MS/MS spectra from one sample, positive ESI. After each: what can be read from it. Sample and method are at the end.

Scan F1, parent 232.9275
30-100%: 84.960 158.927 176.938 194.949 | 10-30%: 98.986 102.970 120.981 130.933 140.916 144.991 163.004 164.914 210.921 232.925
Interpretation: Reads as inorganic or metal-containing ion. Observed at 737 s.

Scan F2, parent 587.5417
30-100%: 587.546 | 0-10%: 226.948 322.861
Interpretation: Reads as inorganic or metal-containing ion. A better scan would help confirm this. Observed at 575 s.

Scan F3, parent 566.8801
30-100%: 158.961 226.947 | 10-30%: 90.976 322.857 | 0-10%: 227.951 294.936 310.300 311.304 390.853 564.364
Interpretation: Reads as inorganic or metal-containing ion. Observed at 569 s.

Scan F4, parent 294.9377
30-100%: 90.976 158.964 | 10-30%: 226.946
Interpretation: Reads as inorganic or metal-containing ion. Observed at 670 s.

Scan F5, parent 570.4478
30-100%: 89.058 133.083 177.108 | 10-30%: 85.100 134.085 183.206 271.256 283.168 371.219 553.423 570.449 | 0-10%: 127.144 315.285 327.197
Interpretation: Losses from the precursor: NH3 to 553.423. By mass alone: 89.058 C4H9O2+, 85.100 C6H13+. Commonly read as 89.058 (polyethylene glycol unit), though other structures fit. Observed at 460 s.

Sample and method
Organism or sample type: Homo sapiens
Instrument: impact
Method: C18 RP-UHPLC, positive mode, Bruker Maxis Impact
Material: Urine
Clinical group: non-type 1 diabetes
Project: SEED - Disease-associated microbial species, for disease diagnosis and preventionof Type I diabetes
